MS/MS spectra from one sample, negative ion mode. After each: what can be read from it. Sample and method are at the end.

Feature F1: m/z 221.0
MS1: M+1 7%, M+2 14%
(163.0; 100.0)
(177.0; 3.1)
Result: Ion formula probably C8H5Cl2O3-. The selected precursor is its M+2 isotope peak. Observed at 176 s. CE 35.

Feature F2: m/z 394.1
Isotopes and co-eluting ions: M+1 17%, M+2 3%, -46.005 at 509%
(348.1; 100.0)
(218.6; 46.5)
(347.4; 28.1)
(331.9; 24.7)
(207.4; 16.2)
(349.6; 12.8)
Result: Ion formula probably C17H20N3O6S-. Another ion of the same compound would help confirm this. Observed at 177 s. CE 35.

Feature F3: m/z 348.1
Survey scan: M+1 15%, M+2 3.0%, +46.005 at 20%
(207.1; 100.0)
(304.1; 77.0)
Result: Tentatively Ampicillin, CC1(C)SC2C(NC(=O)C(N)c3ccccc3)C(=O)N2C1C(=O)O or a related isomer (C16H19N3O4S, [M-H]-). This scan alone may not settle the call. Observed at 178 s. CE 35.
Possible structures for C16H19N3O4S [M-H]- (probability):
Ampicillin, CC1(C)SC2C(NC(=O)C(N)c3ccccc3)C(=O)N2C1C(=O)O, p=0.56
CC1(C)SC2CN(NC(=O)Cc3ccccc3)C(=O)N2C1C(=O)O, p=0.06
Penicillin T, CC1(C)SC2C(NC(=O)Cc3ccc(N)cc3)C(=O)N2C1C(=O)O, p=0.06
cephradine, CC1=C(C(=O)O)N2C(=O)C(NC(=O)C(N)C3=CCC=CC3)C2SC1, p=0.04
something else, p=0.28

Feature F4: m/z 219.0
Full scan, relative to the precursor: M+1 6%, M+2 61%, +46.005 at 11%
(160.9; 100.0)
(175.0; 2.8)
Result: Ion formula C8H5Cl2O3-; adduct and structure open. This scan alone may not settle the call. Observed at 178 s. CE 35.

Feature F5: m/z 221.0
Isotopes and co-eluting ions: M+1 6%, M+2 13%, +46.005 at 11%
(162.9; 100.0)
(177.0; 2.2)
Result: Ion formula probably C8H5Cl2O3-. The selected precursor is its M+2 isotope peak. Observed at 178 s. CE 35.

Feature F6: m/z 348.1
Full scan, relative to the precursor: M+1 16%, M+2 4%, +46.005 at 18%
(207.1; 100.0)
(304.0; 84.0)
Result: Tentatively Ampicillin, CC1(C)SC2C(NC(=O)C(N)c3ccccc3)C(=O)N2C1C(=O)O or a related isomer (C16H19N3O4S, [M-H]-). This scan alone may not settle the call. Observed at 179 s. CE 35.
Possible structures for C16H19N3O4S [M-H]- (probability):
Ampicillin, CC1(C)SC2C(NC(=O)C(N)c3ccccc3)C(=O)N2C1C(=O)O, p=0.56
CC1(C)SC2CN(NC(=O)Cc3ccccc3)C(=O)N2C1C(=O)O, p=0.06
Penicillin T, CC1(C)SC2C(NC(=O)Cc3ccc(N)cc3)C(=O)N2C1C(=O)O, p=0.06
cephradine, CC1=C(C(=O)O)N2C(=O)C(NC(=O)C(N)C3=CCC=CC3)C2SC1, p=0.04
something else, p=0.28

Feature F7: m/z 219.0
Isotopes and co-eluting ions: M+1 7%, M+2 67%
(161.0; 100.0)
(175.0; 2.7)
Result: Ion formula probably C8H5Cl2O3-. Observed at 180 s. CE 35.

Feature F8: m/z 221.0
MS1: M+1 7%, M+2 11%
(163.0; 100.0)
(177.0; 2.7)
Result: Ion formula C8H5Cl2O3-; adduct and structure open. The selected precursor is its M+2 isotope peak. Observed at 180 s. CE 35.

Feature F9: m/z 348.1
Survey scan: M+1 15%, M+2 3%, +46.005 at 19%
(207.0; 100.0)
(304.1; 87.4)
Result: Tentatively Ampicillin, CC1(C)SC2C(NC(=O)C(N)c3ccccc3)C(=O)N2C1C(=O)O or a related isomer (C16H19N3O4S, [M-H]-). This scan alone may not settle the call. Observed at 181 s. CE 35.
Possible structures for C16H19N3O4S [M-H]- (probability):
Ampicillin, CC1(C)SC2C(NC(=O)C(N)c3ccccc3)C(=O)N2C1C(=O)O, p=0.56
CC1(C)SC2CN(NC(=O)Cc3ccccc3)C(=O)N2C1C(=O)O, p=0.06
Penicillin T, CC1(C)SC2C(NC(=O)Cc3ccc(N)cc3)C(=O)N2C1C(=O)O, p=0.06
cephradine, CC1=C(C(=O)O)N2C(=O)C(NC(=O)C(N)C3=CCC=CC3)C2SC1, p=0.04
something else, p=0.28

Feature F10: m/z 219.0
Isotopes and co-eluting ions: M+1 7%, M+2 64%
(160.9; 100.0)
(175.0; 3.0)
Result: Ion C8H5Cl2O3-, likely [M-H]- of C8H6Cl2O3; structure open. Observed at 181 s. CE 35.

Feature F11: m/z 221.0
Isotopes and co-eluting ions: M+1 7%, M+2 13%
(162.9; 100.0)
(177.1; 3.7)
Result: Ion formula C8H5Cl2O3-; adduct and structure open. The selected precursor is its M+2 isotope peak. Observed at 182 s. CE 35.

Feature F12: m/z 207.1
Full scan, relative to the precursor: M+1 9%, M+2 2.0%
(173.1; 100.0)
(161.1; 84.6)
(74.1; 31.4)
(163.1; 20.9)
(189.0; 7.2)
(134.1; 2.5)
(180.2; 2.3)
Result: Ion formula probably C10H11N2OS-. Possibly formed in the source. Observed at 182 s. CE 35.

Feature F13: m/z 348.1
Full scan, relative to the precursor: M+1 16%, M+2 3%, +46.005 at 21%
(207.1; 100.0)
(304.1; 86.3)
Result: Tentatively Ampicillin, CC1(C)SC2C(NC(=O)C(N)c3ccccc3)C(=O)N2C1C(=O)O or a related isomer (C16H19N3O4S, [M-H]-). This scan alone may not settle the call. Observed at 183 s. CE 35.
Possible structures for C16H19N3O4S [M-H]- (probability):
Ampicillin, CC1(C)SC2C(NC(=O)C(N)c3ccccc3)C(=O)N2C1C(=O)O, p=0.56
CC1(C)SC2CN(NC(=O)Cc3ccccc3)C(=O)N2C1C(=O)O, p=0.06
Penicillin T, CC1(C)SC2C(NC(=O)Cc3ccc(N)cc3)C(=O)N2C1C(=O)O, p=0.06
cephradine, CC1=C(C(=O)O)N2C(=O)C(NC(=O)C(N)C3=CCC=CC3)C2SC1, p=0.04
something else, p=0.28

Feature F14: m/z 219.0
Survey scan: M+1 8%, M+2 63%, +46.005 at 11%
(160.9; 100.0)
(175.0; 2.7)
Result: Ion formula probably C8H5Cl2O3-. This scan alone may not settle the call. Observed at 183 s. CE 35.

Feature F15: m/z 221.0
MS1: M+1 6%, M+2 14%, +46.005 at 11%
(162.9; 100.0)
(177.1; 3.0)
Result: Ion formula C8H5Cl2O3-; adduct and structure open. The selected precursor is its M+2 isotope peak. Observed at 183 s. CE 35.

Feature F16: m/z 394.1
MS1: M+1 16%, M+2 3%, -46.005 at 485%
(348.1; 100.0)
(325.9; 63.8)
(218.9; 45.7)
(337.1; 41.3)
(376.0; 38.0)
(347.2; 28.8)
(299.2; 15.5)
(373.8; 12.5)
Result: Ion formula probably C17H20N3O6S-. Another ion of the same compound would help confirm this. Observed at 184 s. CE 35.

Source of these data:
Listed for the study as a whole: Jatropha curcas, blank sample
Acquired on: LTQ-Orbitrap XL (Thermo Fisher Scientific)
Run details: organism: Jatropha curcas; dev stage: stage 4; isolate: KDRI2022_SE15_JC0004; tissue: fruit
Dataset: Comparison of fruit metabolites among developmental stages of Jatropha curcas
